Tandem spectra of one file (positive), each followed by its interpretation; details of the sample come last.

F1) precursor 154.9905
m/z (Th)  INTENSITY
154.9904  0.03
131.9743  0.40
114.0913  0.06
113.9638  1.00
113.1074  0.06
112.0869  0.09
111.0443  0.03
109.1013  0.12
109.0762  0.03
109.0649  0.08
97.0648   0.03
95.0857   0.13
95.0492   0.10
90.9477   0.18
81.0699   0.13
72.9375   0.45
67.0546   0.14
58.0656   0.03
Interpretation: Likely iron adduct ion: FeC4H7N2O+. tR 3.8 min.

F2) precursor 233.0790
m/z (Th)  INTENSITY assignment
233.0788  1.00      C11H14NaO4+ precursor
173.0303  0.03
164.9303  0.04
105.0337  0.85      C7H5O+
104.0086  0.03
88.0216   0.03
Interpretation: Tentative composition C11H14NaO4+. tR 4.0 min.
Candidates for C11H14O4 [M+Na]+, with the chance of each: 2-(2-Hydroxyethoxy)ethyl benzoate, O=C(OCCOCCO)c1ccccc1 15%; none of these 85%

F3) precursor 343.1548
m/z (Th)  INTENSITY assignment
164.0787  0.11
163.0755  1.00      C10H11O2+
106.0371  0.07
105.0336  0.72      C7H5O+
Interpretation: Tentatively Di(propylene glycol) dibenzoate, CC(COCC(C)OC(=O)c1ccccc1)OC(=O)c1ccccc1 (C20H22O5, [M+H]+). Class: Benzene and substituted derivatives. tR 4.0 min.
Candidates for C20H22O5 [M+H]+, with the chance of each: Di(propylene glycol) dibenzoate, CC(COCC(C)OC(=O)c1ccccc1)OC(=O)c1ccccc1 61%; 2-(2-benzoyloxypropoxy)propyl benzoate, CC(COC(=O)c1ccccc1)OCC(C)OC(=O)c1ccccc1 11%; 3-(3-benzoyloxypropoxy)propyl benzoate, O=C(OCCCOCCCOC(=O)c1ccccc1)c1ccccc1 10%; 2-(1-benzoyloxypropan-2-yloxy)propyl benzoate, CC(COC(=O)c1ccccc1)OC(C)COC(=O)c1ccccc1 9%; none of these 9%

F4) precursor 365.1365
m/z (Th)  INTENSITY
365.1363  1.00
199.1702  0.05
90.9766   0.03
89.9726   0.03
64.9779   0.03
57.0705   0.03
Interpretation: Tentative composition C20H22NaO5+. This ion alone may not settle the call. tR 4.0 min.

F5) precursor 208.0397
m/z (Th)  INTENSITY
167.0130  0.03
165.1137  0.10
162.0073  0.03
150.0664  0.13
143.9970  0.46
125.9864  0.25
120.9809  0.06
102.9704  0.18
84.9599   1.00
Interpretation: Likely calcium adduct ion: CaC7H10N3O2+. tR 4.0 min.

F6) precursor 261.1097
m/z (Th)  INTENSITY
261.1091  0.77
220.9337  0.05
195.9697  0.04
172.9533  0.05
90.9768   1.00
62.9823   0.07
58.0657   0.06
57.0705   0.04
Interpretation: Composition C13H18NaO4+; not identified further. This ion alone may not settle the call. Some main peaks are unassigned, so the spectrum may be mixed. tR 3.6 min.

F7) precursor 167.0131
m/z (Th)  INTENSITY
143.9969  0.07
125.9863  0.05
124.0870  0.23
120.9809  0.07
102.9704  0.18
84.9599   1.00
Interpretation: Likely calcium adduct ion: CaC5H7N2O2+. tR 3.9 min.

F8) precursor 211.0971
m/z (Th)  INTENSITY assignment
169.0805  0.04
168.0770  0.24
152.0068  0.09
150.0639  0.14
149.0599  1.00      C9H9O2+
147.9899  0.08
105.0336  0.52      C7H5O+
88.9527   0.19
80.9481   0.09
Interpretation: Tentatively 2-(2-Hydroxyethoxy)ethyl benzoate, O=C(OCCOCCO)c1ccccc1 (C11H14O4, [M+H]+). tR 3.6 min.
Candidates for C11H14O4 [M+H]+, with the chance of each: 2-(2-Hydroxyethoxy)ethyl benzoate, O=C(OCCOCCO)c1ccccc1 56%; none of these 44%

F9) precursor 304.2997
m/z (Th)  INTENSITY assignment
304.2996  1.00      C21H38N+ precursor
213.2410  0.04
212.2375  0.27      C14H30N+
92.0577   0.04
91.0544   0.56      C7H7+
58.0657   0.20      C3H8N+
Interpretation: Tentatively Benzododecinium, CCCCCCCCCCCC[N+](C)(C)Cc1ccccc1 or a related isomer (C21H38N, [M]+). tR 4.0 min.
Candidates for C21H38N [M]+, with the chance of each: Benzododecinium, CCCCCCCCCCCC[N+](C)(C)Cc1ccccc1 55%; none of these 45%

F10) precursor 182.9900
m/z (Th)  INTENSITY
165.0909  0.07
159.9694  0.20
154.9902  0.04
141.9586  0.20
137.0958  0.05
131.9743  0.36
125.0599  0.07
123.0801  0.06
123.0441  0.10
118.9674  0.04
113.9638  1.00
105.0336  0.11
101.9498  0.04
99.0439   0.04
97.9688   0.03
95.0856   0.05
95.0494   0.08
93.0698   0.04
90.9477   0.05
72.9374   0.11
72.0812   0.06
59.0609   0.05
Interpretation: Reads as inorganic or metal-containing ion. This scan alone may not settle the call. tR 3.6 min.

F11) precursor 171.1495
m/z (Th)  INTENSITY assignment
171.1493  0.77      C9H19N2O+ precursor
148.9773  0.21
146.9618  0.07
142.1466  0.30
130.9670  0.10
130.0612  1.00
128.9513  0.05
113.1074  0.07      C6H13N2+
107.0856  0.05      C8H11+
106.9632  0.11
100.1122  0.66      C6H14N+
89.0711   0.54      C3H9N2O+
88.9527   0.40
83.0857   0.14      C6H11+
72.0811   0.05      C4H10N+
72.0447   0.37      C3H6NO+
69.0702   0.06      C5H9+
55.0548   0.11      C4H7+
Interpretation: Ion C9H19N2O+, likely [M+H]+ of C9H18N2O; structure open. tR 3.8 min.
Candidates for C9H18N2O [M+H]+, with the chance of each: 2-amino-N-cyclohexylpropanamide, CC(N)C(=O)NC1CCCCC1 25%; 1-Cyclohexyl-3-ethylurea, CCNC(=O)NC1CCCCC1 12%; none of these 63%

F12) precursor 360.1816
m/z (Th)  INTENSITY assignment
171.0655  0.14      C8H11O4+
164.0785  0.08
163.0756  1.00      C10H11O2+
153.0549  0.10      C8H9O3+
125.0601  0.03
105.0337  0.34      C7H5O+
Interpretation: Tentatively Di(propylene glycol) dibenzoate, CC(COCC(C)OC(=O)c1ccccc1)OC(=O)c1ccccc1 (C20H22O5, [M+NH4]+). Class: Benzene and substituted derivatives. tR 4.1 min.
Candidates for C20H22O5 [M+NH4]+, with the chance of each: Di(propylene glycol) dibenzoate, CC(COCC(C)OC(=O)c1ccccc1)OC(=O)c1ccccc1 61%; 2-(2-benzoyloxypropoxy)propyl benzoate, CC(COC(=O)c1ccccc1)OCC(C)OC(=O)c1ccccc1 14%; 2-(1-benzoyloxypropan-2-yloxy)propyl benzoate, CC(COC(=O)c1ccccc1)OC(C)COC(=O)c1ccccc1 6%; 3-(3-benzoyloxypropoxy)propyl benzoate, O=C(OCCCOCCCOC(=O)c1ccccc1)c1ccccc1 4%; none of these 15%

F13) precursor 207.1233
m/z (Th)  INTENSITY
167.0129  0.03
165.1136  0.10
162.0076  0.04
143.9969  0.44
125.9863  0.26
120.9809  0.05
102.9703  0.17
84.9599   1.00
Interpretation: Tentative composition C10H15N4O+. This spectrum alone may not be enough to confirm it. Some main peaks are unassigned, so the spectrum may be mixed. tR 3.8 min.

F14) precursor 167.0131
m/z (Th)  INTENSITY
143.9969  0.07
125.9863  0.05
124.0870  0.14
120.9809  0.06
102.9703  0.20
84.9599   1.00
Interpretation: Reads as inorganic or metal-containing ion. tR 3.6 min.

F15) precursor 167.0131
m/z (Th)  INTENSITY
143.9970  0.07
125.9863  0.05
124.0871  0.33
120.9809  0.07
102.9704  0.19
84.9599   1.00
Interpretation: Likely calcium adduct ion: CaC5H7N2O2+. tR 4.1 min.

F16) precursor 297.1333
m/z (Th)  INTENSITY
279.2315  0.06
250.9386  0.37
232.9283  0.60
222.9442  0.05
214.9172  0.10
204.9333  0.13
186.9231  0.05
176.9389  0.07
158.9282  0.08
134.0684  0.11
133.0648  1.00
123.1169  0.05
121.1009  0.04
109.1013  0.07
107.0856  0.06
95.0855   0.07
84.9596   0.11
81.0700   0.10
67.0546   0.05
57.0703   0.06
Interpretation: Ion C15H21O6+, likely [M+H]+ of C15H20O6; structure open. Some main peaks are unassigned, so the spectrum may be mixed. tR 3.4 min.

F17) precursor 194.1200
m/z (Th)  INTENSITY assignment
194.1172  1.00      C11H16NO2+ precursor
167.0704  0.58
153.0766  0.02
152.0814  0.03
151.0977  0.03
149.0598  0.18      C9H9O2+
136.0868  0.06
136.0474  0.06
135.1167  0.03      C10H15+
135.0805  0.02      C9H11O+
135.0657  0.02
135.0440  0.50      C8H7O2+
133.0856  0.09
123.0802  0.06      C8H11O+
111.9682  0.03
107.0853  0.06      C8H11+
107.0492  0.03      C7H7O+
95.0492   0.32      C6H7O+
93.0698   0.03      C7H9+
89.0599   0.37
59.0496   0.06      C3H7O+
58.0657   0.16      C3H8N+
Interpretation: Ion C11H16NO2+, likely [M+H]+ of C11H15NO2; structure open. tR 3.9 min.

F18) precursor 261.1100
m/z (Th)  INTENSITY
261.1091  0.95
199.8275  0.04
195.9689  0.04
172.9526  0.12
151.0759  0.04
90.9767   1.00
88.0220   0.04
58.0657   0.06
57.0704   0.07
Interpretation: Reads as inorganic or metal-containing ion. tR 4.0 min.

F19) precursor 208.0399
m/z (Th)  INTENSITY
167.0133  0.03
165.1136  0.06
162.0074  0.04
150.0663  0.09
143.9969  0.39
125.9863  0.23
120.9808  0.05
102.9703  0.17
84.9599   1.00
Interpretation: Likely calcium adduct ion: CaC7H10N3O2+. tR 3.8 min.

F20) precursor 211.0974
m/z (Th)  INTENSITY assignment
168.0768  0.34
152.0062  0.09
150.0654  0.19
149.0599  1.00      C9H9O2+
147.9902  0.07
123.0803  0.04
109.1011  0.05      C8H13+
106.0371  0.05
105.0336  0.57      C7H5O+
99.0442   0.05      C5H7O2+
95.0856   0.05      C7H11+
88.9527   0.15
86.9560   0.04
80.9481   0.11
Interpretation: Tentatively 2-(2-Hydroxyethoxy)ethyl benzoate, O=C(OCCOCCO)c1ccccc1 (C11H14O4, [M+H]+). tR 4.0 min.
Candidates for C11H14O4 [M+H]+, with the chance of each: 2-(2-Hydroxyethoxy)ethyl benzoate, O=C(OCCOCCO)c1ccccc1 56%; none of these 44%

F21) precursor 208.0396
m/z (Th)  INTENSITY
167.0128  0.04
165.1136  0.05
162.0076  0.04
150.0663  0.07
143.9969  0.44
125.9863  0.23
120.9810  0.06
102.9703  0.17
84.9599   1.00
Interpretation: Likely calcium adduct ion: CaC7H10N3O2+. tR 3.6 min.

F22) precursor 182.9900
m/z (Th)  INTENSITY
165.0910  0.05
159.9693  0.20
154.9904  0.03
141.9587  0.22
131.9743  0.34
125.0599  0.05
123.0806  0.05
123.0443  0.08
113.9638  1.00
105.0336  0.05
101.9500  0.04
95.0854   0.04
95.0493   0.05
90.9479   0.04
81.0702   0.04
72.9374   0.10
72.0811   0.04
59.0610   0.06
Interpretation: Reads as inorganic or metal-containing ion. This scan alone may not settle the call. tR 4.0 min.

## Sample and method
Mass spectrometer: Q Exactive
Run type: blank
Method: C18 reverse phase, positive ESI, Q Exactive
